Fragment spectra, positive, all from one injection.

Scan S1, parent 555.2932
strong (>30%): 155.010 [C3H8O5P+]
medium (5-30%): 81.034 [C5H5O+] 81.069 [C6H9+] 95.085 [C7H11+] 98.984 [H4O4P+] 109.101 [C8H13+] 313.274 [C19H37O3+]
Annotation: Likely the lipid LPI 16:0 (C25H49O12P, [M+H-H2O]+). Observed at 779 s.

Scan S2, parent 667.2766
strong (>30%): 561.246 579.260 589.244 [C35H33N4O5+] 592.230 [C36H34NO7+] 607.254 [C35H35N4O6+]
medium (5-30%): 478.199 [C31H28NO4+] 519.203 551.265 564.235 578.254 [C36H36NO6+] 621.269 [C36H37N4O6+] 649.263 [C37H37N4O7+] 652.254 667.275 [C37H39N4O8+ precursor]
Annotation: Ion formula probably C37H39N4O8+. Observed at 739 s.

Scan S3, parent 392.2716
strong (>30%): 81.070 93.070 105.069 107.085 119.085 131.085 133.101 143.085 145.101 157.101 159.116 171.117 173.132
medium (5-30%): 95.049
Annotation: Fragments with one fitting formula: 173.132 C13H17+, 171.117 C13H15+, 159.116 C12H15+, 157.101 C12H13+, 145.101 C11H13+, 143.085 C11H11+, 133.101 C10H13+, 131.085 C10H11+, 119.085 C9H11+, 107.085 C8H11+, 105.069 C8H9+, 95.049 C6H7O+, 93.070 C7H9+, 81.070 C6H9+. Candidate ion formulas, none certain: C24H39ClNO+ (score 0.18, explains 96%). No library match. Observed at 843 s.

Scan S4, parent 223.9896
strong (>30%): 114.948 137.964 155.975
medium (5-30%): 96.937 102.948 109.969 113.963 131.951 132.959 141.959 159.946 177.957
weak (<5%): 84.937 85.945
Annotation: Reads as inorganic or metal-containing ion. Observed at 838 s.

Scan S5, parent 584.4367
strong (>30%): 87.044 [C4H7O2+] 89.059 [C4H9O2+] 103.039 [C4H7O3+] 133.086 [C6H13O3+]
medium (5-30%): 131.070 [C6H11O3+] 147.065 [C6H11O4+] 177.112 [C8H17O4+]
weak (<5%): 103.075 [C5H11O2+] 175.096 [C8H15O4+]
Annotation: [M+NH4]+ of C29H58O10; a weak lead is CCCCCCCCCCCCCOCCOCCOCCOCCOCCOCCOCCOCC(=O)O or something close to it. Likely class: Carboxylic acids and derivatives. Observed at 851 s.
Ranked candidates for C29H58O10 [M+NH4]+: CCCCCCCCCCCCCOCCOCCOCCOCCOCCOCCOCCOCC(=O)O (41%); none of these (59%)

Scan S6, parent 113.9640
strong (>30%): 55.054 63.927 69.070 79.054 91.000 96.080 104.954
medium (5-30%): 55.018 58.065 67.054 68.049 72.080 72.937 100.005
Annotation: Formula: undetermined. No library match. Observed at 856 s.

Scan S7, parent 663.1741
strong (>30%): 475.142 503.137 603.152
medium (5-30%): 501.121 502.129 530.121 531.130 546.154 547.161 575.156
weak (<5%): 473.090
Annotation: Neutral losses: C2H4O2 to 603.152, C5H8O4 to 531.130. Candidate ion formulas, none certain: C38H28N2NaO8+ (score 0.09, explains 95%). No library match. Observed at 825 s.

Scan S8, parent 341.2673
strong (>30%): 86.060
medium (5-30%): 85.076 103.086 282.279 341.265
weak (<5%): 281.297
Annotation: Ion formula probably C18H38NaO4+. Another ion of the same compound would help confirm this. Some main peaks are unassigned, so the spectrum may be mixed. Observed at 832 s.

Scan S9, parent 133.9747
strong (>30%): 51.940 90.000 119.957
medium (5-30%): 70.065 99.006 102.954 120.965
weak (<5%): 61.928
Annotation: Reads as inorganic or metal-containing ion. Observed at 768 s.

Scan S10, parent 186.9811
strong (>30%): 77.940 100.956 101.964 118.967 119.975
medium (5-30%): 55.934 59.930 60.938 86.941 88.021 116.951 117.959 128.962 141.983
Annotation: Reads as inorganic or metal-containing ion. Observed at 806 s.

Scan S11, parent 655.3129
strong (>30%): 595.291 [C35H39N4O5+] 655.311 [C37H43N4O7+ precursor]
medium (5-30%): 494.229 495.241 [C35H31N2O+] 535.270 567.263 627.287
weak (<5%): 449.199 493.224 [C35H29N2O+] 507.241 [C36H31N2O+] 564.269 [C31H38N3O7+] 596.294 624.291
Annotation: C37H43N4O7+; most likely C37H42N4O7 as [M+H]+. No structure assigned. Likely class: Tetrapyrroles and derivatives. Observed at 719 s.

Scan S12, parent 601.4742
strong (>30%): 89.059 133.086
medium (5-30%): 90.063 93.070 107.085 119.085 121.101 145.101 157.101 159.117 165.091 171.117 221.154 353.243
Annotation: [M+NH4]+ of C30H62O10; a weak lead is Polidocanol, CCCCCCCCCCCCOCCOCCOCCOCCOCCOCCOCCOCCOCCO or something close to it. What was isolated is the M+1 isotope of that ion. Observed at 843 s.

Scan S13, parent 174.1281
strong (>30%): 118.065 [C8H8N+] 132.080 [C9H10N+] 144.080 [C10H10N+]
medium (5-30%): 55.934 57.070 [C4H9+] 91.054 [C7H7+] 106.065 [C7H8N+] 117.057 [C8H7N+•] 130.064 [C9H8N+] 131.073 [C9H9N+•] 145.089 [C10H11N+•] 158.096 [C11H12N+] 159.104 [C11H13N+•] 174.127 [C12H16N+ precursor]
Annotation: C12H16N+; most likely C12H15N as [M+H]+. No structure assigned. Observed at 717 s.
Ranked candidates for C12H15N [M+H]+: 2,2,4-Trimethyl-1,2-dihydroquinoline, CC1=CC(C)(C)Nc2ccccc21 (45%); 2,2,3-trimethyl-1H-quinoline, CC1=Cc2ccccc2NC1(C)C (6%); none of these (49%)

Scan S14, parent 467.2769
strong (>30%): 95.085 [C7H11+] 98.984 [H4O4P+] 155.010 [C3H8O5P+] 313.275
medium (5-30%): 67.054 [C5H7+] 69.070 [C5H9+] 71.085 [C5H11+] 81.070 [C6H9+] 83.085 [C6H11+] 85.101 [C6H13+] 97.101 [C7H13+] 109.101 [C8H13+] 123.117 [C9H15+] 137.000 [C3H6O4P+]
Annotation: Ion formula probably C22H44O8P+. Observed at 826 s.

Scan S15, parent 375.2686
strong (>30%): 81.070 [C6H9+] 91.054 [C7H7+] 93.069 [C7H9+] 95.049 [C6H7O+] 95.085 [C7H11+] 105.069 [C8H9+] 107.085 [C8H11+] 119.085 [C9H11+] 121.101 [C9H13+] 131.085 [C10H11+] 133.101 [C10H13+] 145.101 [C11H13+] 157.101 [C12H13+] 159.116 [C12H15+]
Annotation: Ion formula probably C27H35O+. Observed at 834 s.
Ranked candidates: 3-hydroxy-10'-apo-alpha-carotenal, CC(C=CC=O)=CC=CC=C(C)C=CC=C(C)C=CC1C(C)=CC(O)CC1(C)C as [M+H-H2O]+ (13%); CC(C=CC=O)=CC=CC=C(C)C=CC=C(C)C=CC1C(C)=CC=CC1(C)C as [M+H]+ (in silico) (9%); none of these (78%)

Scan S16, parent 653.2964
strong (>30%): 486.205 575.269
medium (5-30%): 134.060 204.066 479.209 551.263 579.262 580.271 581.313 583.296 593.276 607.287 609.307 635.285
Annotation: C37H41N4O7+; most likely C37H40N4O7 as [M+H]+. No structure assigned. Observed at 842 s.

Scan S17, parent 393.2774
strong (>30%): 81.069 [C6H9+] 91.054 [C7H7+] 93.069 [C7H9+] 95.049 [C6H7O+] 95.085 [C7H11+] 105.069 [C8H9+] 107.085 [C8H11+] 119.085 [C9H11+] 131.085 [C10H11+] 133.101 [C10H13+] 143.085 [C11H11+] 145.101 [C11H13+] 157.101 [C12H13+] 159.116 [C12H15+]
Annotation: C27H37O2+; most likely C27H36O2 as [M+H]+. No structure assigned. Likely class: Prenol lipids. Observed at 843 s.
Ranked candidates for C27H36O2 [M+H]+: 3-hydroxy-10'-apo-alpha-carotenal, CC(C=CC=O)=CC=CC=C(C)C=CC=C(C)C=CC1C(C)=CC(O)CC1(C)C (37%); none of these (63%)

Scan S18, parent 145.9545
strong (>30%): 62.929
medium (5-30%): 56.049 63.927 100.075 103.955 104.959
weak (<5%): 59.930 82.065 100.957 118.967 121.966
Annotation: Reads as inorganic or metal-containing ion. This scan alone may not settle the call. Observed at 789 s.

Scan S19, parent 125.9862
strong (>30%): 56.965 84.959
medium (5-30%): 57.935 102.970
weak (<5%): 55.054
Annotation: Reads as inorganic or metal-containing ion. Observed at 813 s.

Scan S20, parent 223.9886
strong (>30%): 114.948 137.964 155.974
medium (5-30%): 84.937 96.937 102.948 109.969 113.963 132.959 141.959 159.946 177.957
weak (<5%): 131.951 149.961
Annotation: Reads as inorganic or metal-containing ion. Observed at 772 s.

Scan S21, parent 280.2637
strong (>30%): 57.070 [C4H9+] 67.054 [C5H7+] 69.070 [C5H9+] 81.033 [C5H5O+] 81.069 [C6H9+] 83.085 [C6H11+] 95.085 [C7H11+]
medium (5-30%): 79.054 [C6H7+] 95.049 [C6H7O+] 97.101 [C7H13+] 98.060 [C5H8NO+] 109.101 [C8H13+] 224.201 [C14H26NO+] 280.264 [C18H34NO+ precursor]
Annotation: A weak lead: FA 14:2 amide of isobutylamine, C18H33NO, [M+H]+. Observed at 851 s.

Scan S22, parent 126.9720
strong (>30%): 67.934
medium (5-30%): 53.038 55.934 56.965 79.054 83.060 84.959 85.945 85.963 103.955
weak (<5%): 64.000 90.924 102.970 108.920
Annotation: Reads as inorganic or metal-containing ion. Observed at 722 s.

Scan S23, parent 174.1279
strong (>30%): 118.066 [C8H8N+] 132.081 [C9H10N+] 144.081 [C10H10N+]
medium (5-30%): 57.070 [C4H9+] 91.054 [C7H7+] 106.065 [C7H8N+] 117.058 [C8H7N+•] 130.066 [C9H8N+] 131.073 [C9H9N+•] 145.090 146.097 [C10H12N+] 158.097 159.105 174.129 [C12H16N+ precursor]
Annotation: C12H16N+; most likely C12H15N as [M+H]+. No structure assigned. This scan alone may not settle the call. Observed at 805 s.
Ranked candidates for C12H15N [M+H]+: 2,2,4-Trimethyl-1,2-dihydroquinoline, CC1=CC(C)(C)Nc2ccccc21 (41%); 2,2,3-trimethyl-1H-quinoline, CC1=Cc2ccccc2NC1(C)C (5%); none of these (54%)

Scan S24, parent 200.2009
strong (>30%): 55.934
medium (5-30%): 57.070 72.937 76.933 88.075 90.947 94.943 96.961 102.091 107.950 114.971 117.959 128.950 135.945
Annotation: Composition C12H26NO+; not identified further. Some main peaks are unassigned, so the spectrum may be mixed. Observed at 775 s.

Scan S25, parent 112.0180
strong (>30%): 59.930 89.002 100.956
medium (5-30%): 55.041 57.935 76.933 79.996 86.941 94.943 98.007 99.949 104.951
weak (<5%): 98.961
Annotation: Reads as inorganic or metal-containing ion. Observed at 760 s.

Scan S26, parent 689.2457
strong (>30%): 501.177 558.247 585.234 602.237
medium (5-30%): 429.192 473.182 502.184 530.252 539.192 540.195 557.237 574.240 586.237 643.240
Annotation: Neutral losses: CH2O2 to 643.240. Candidate ion formulas, none certain: C35H37N4O11+ (score 0.31, explains 100%). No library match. Observed at 730 s.

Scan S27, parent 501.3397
strong (>30%): 319.136 [C12H24NaO8+] 501.340 [C25H50NaO8+ precursor]
medium (5-30%): 89.060 [C4H9O2+] 261.132 [C12H21O6+] 443.336 [C25H47O6+]
weak (<5%): 73.055 85.864 176.220 252.725
Annotation: Ion formula probably C25H50NaO8+. Observed at 853 s.
Ranked candidates for C25H50O8 [M+Na]+: CCCCCCCCCCCCCOCCOCCOCCOCCOCCOCC(=O)O (48%); none of these (52%)

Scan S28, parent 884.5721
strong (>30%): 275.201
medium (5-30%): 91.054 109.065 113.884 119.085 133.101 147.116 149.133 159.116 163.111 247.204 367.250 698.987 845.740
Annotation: Fragments with one fitting formula: 159.116 C12H15+, 149.133 C11H17+, 147.116 C11H15+, 133.101 C10H13+, 119.085 C9H11+, 109.065 C7H9O+, 91.054 C7H7+. Formula: undetermined. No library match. Observed at 840 s.

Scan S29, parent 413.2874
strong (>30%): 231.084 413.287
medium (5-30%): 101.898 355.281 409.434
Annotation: Ion formula probably C21H42NaO6+. Observed at 853 s.

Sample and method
Organism or sample type: Piper fimbriulatum
Study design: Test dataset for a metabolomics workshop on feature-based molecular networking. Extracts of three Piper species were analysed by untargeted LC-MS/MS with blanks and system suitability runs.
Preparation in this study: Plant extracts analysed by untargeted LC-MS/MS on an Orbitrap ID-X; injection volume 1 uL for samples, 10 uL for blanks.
Sample: method: Orbitrap ID-X, LC-MS/MS
Study: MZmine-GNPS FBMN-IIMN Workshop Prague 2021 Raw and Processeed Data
